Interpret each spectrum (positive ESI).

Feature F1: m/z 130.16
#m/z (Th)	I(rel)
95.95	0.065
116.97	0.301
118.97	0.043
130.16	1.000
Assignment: Tentative composition C8H20N+. It comes off at 6.3 min.

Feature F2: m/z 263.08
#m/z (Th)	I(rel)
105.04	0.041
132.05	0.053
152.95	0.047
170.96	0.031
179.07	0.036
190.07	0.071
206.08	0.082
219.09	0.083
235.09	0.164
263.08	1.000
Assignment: Tentative composition C16H11N2O2+. It comes off at 6.6 min.

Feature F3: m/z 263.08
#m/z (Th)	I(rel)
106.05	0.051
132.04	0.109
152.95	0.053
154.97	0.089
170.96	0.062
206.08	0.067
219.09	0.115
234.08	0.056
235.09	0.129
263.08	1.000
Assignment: Ion formula C16H11N2O2+; adduct and structure open. It comes off at 6.7 min.

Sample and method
MS platform: Maxis II HD Bruker q-TOF
Run type: standard
Title: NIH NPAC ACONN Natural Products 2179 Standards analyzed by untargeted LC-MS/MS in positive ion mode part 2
